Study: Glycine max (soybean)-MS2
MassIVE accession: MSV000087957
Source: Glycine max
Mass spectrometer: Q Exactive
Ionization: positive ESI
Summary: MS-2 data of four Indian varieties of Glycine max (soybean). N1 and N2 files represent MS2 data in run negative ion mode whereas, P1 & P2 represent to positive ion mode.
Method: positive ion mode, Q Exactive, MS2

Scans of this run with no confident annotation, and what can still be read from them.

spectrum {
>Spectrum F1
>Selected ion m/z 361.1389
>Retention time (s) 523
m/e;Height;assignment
81.034;100;C5H5O+
169.026;54;
114.092;47;C6H12NO+
161.060;31;C10H9O2+
86.097;30;C5H12N+
70.066;27;C4H8N+
85.029;23;C4H5O2+
188.034;22;C10H6NO3+
137.060;22;C8H9O2+
140.071;21;C7H10NO2+
}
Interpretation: Tentative composition C18H21N2O6+. This spectrum alone may not be enough to confirm it.

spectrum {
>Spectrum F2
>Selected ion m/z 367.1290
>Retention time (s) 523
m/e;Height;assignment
151.039;100;C8H7O3+
177.055;64;C10H9O3+
145.029;19;C9H5O2+
207.065;15;C11H11O4+
255.065;15;C15H11O4+
85.029;14;C4H5O2+
137.060;12;C8H9O2+
203.053;11;
86.097;10;
137.096;9;C9H13O+
}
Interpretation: Tentative composition C20H19N2O5+.

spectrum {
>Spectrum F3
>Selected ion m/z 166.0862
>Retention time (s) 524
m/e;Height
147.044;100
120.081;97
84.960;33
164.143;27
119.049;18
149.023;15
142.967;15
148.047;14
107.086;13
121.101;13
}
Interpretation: C9H12NO2+; most likely C9H11NO2 as [M+H]+. No structure assigned. Much of the strong signal is not assigned to this ion.

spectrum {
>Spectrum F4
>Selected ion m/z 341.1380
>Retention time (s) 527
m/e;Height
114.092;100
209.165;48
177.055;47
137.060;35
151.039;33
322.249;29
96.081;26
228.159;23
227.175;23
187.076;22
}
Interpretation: Ion formula C20H21O5+; adduct and structure open. A better scan would help confirm this. Much of the strong signal is not assigned to this ion.

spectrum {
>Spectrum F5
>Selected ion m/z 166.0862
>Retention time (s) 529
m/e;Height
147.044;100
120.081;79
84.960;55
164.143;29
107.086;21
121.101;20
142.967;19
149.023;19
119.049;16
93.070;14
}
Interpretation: C9H12NO2+; most likely C9H11NO2 as [M+H]+. No structure assigned. Much of the strong signal is not assigned to this ion.

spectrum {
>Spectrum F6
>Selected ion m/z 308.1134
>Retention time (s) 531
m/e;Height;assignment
85.029;100;C4H5O2+
147.044;48;C9H7O2+
103.039;27;C4H7O3+
127.039;26;C6H7O3+
71.050;25;C4H7O+
177.055;15;C10H9O3+
129.055;15;C6H9O3+
95.050;15;C6H7O+
235.133;14;
81.070;14;C6H9+
}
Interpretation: Tentative composition C15H18NO6+.

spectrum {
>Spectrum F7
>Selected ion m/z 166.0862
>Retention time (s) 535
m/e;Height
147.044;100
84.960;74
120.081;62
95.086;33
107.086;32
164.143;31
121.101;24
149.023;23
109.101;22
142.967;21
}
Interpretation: Tentative composition C9H12NO2+. Much of the strong signal is not assigned to this ion.

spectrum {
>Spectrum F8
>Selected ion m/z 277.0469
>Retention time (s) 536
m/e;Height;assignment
97.065;100;C6H9O+
215.070;99;
149.023;76;C8H5O3+
163.039;75;C9H7O3+
173.023;50;
235.169;48;
161.023;27;C9H5O3+
147.044;25;C9H7O2+
69.071;18;C5H9+
216.074;16;
}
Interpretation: Tentative composition C12H14KO5+.

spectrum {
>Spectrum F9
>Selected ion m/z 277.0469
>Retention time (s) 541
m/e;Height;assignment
97.065;100;C6H9O+
215.070;93;
163.039;71;C9H7O3+
149.023;61;C8H5O3+
173.024;50;
235.169;45;
251.107;39;
161.023;21;C9H5O3+
69.071;17;C5H9+
216.074;17;
}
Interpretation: Tentative composition C12H14KO5+.

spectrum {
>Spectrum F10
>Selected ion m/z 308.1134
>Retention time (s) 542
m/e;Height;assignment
114.092;100;C6H12NO+
164.071;10;C9H10NO2+
85.029;10;C4H5O2+
95.050;10;C6H7O+
177.054;9;C10H9O3+
147.044;9;C9H7O2+
123.044;8;C7H7O2+
209.165;8;
235.133;7;
115.095;6;
}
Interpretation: Tentative composition C15H18NO6+.

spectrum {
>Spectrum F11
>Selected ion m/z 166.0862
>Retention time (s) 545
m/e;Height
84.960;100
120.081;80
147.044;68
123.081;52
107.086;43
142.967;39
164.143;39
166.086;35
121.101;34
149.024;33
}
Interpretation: Ion formula C9H12NO2+; adduct and structure open.

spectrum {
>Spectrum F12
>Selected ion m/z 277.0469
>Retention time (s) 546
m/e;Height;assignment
97.065;100;C6H9O+
215.070;91;
163.039;67;C9H7O3+
149.023;46;C8H5O3+
173.023;45;
251.107;43;
235.169;29;
161.023;22;C9H5O3+
69.071;16;C5H9+
216.074;14;
}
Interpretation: Tentative composition C12H14KO5+.

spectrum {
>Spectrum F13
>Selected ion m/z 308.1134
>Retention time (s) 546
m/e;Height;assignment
114.092;100;C6H12NO+
85.029;23;C4H5O2+
147.044;15;C9H7O2+
177.055;10;C10H9O3+
81.070;10;C6H9+
95.050;10;C6H7O+
123.044;8;C7H7O2+
95.086;7;C7H11+
69.071;7;C5H9+
103.039;7;C4H7O3+
}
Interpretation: Tentative composition C15H18NO6+.

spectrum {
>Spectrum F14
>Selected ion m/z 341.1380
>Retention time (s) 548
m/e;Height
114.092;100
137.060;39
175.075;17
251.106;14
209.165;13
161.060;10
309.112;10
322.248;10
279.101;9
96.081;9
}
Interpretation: Ion formula C20H21O5+; adduct and structure open. A better scan would help confirm this. Much of the strong signal is not assigned to this ion.

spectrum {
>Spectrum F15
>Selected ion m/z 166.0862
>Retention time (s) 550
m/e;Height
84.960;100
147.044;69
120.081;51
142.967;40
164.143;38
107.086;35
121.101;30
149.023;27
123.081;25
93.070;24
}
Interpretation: Tentative composition C9H12NO2+. Much of the strong signal is not assigned to this ion.

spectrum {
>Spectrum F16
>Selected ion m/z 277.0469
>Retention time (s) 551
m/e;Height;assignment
97.065;100;C6H9O+
215.070;91;
163.039;69;C9H7O3+
173.023;44;
149.023;37;C8H5O3+
235.169;27;
161.023;22;C9H5O3+
69.071;18;C5H9+
251.106;17;
159.044;13;C10H7O2+
}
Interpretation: Tentative composition C12H14KO5+.

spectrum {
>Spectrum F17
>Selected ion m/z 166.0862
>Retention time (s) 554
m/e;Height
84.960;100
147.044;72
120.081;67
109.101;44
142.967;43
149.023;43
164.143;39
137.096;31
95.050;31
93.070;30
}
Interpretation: Ion formula C9H12NO2+; adduct and structure open.

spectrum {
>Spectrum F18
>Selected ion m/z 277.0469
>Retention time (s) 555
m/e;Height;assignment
97.065;100;C6H9O+
215.070;90;
163.039;65;C9H7O3+
173.023;42;
149.023;40;C8H5O3+
235.169;25;
161.023;25;C9H5O3+
251.107;17;
69.071;17;C5H9+
216.074;14;
}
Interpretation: Tentative composition C12H14KO5+.

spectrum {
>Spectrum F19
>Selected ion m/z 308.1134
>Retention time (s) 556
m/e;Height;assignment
114.092;100;C6H12NO+
147.044;60;C9H7O2+
85.029;49;C4H5O2+
81.070;34;C6H9+
95.086;28;C7H11+
177.055;28;C10H9O3+
109.102;24;C8H13+
103.039;20;C4H7O3+
97.029;19;C5H5O2+
127.039;19;C6H7O3+
}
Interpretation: Tentative composition C15H18NO6+. A better scan would help confirm this.

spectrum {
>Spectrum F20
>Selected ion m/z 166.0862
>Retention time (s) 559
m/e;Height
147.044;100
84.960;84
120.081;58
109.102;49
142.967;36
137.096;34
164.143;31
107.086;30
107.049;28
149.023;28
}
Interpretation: Tentative composition C9H12NO2+.

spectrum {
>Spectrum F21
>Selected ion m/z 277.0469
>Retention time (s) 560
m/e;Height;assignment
97.065;100;C6H9O+
215.070;94;
163.039;68;C9H7O3+
173.023;43;
149.023;36;C8H5O3+
235.169;22;
161.023;21;C9H5O3+
69.070;16;C5H9+
216.074;14;
259.096;12;
}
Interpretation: Tentative composition C12H14KO5+.

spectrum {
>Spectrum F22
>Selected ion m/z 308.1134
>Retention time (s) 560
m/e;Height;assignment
147.044;100;C9H7O2+
85.029;42;C4H5O2+
114.092;38;C6H12NO+
81.070;20;C6H9+
95.086;18;C7H11+
69.071;17;C5H9+
81.034;16;C5H5O+
127.039;14;C6H7O3+
103.039;14;C4H7O3+
71.050;13;C4H7O+
}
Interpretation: Tentative composition C15H18NO6+. A better scan would help confirm this.

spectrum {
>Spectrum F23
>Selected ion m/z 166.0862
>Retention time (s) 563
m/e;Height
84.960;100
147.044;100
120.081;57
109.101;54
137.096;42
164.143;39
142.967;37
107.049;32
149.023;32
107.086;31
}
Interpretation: Ion formula C9H12NO2+; adduct and structure open.

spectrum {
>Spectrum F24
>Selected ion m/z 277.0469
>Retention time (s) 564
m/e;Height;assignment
97.065;100;C6H9O+
215.070;89;
163.039;69;C9H7O3+
173.023;43;
149.023;32;C8H5O3+
161.023;23;C9H5O3+
235.169;22;
69.071;17;C5H9+
216.074;13;
259.096;11;
}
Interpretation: Tentative composition C12H14KO5+.

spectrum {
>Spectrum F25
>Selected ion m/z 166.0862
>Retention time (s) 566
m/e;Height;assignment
84.960;100;
147.044;85;
120.081;61;C8H10N+ (loss of CH2O2)
109.101;51;
142.967;41;
107.086;41;C8H11+ (loss of CHNO2)
95.086;40;C7H11+ (loss of C2HNO2)
107.050;37;C7H7O+ (loss of C2H5NO)
121.101;36;
81.070;35;C6H9+ (loss of C3H3NO2)
}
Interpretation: Ion formula C9H12NO2+; adduct and structure open.

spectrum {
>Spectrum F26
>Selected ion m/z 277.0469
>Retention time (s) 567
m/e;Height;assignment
97.065;100;C6H9O+
215.070;81;
163.039;64;C9H7O3+
173.023;38;
149.023;36;C8H5O3+
235.169;26;
271.060;22;
161.023;19;C9H5O3+
69.071;16;C5H9+
191.034;15;C10H7O4+ (loss of C2H7KO)
}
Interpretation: Tentative composition C12H14KO5+.

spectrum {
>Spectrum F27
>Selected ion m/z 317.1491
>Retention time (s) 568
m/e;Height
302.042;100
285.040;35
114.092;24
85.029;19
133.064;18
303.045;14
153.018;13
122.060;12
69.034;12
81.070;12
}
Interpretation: Tentative composition C17H21N2O4+. This spectrum alone may not be enough to confirm it.

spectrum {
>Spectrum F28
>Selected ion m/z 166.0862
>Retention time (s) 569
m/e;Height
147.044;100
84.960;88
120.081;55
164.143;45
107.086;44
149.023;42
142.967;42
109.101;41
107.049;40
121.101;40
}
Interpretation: Ion formula C9H12NO2+; adduct and structure open.

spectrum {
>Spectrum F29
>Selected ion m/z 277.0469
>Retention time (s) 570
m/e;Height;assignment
97.065;100;C6H9O+
215.070;80;
163.039;62;C9H7O3+
149.023;37;C8H5O3+
173.023;36;
235.169;26;
161.023;19;C9H5O3+
271.060;15;
69.071;15;C5H9+
259.097;14;
}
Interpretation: Tentative composition C12H14KO5+.

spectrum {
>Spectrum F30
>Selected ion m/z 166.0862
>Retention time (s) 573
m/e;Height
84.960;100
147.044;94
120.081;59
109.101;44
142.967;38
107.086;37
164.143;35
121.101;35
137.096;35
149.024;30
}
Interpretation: Ion formula C9H12NO2+; adduct and structure open.
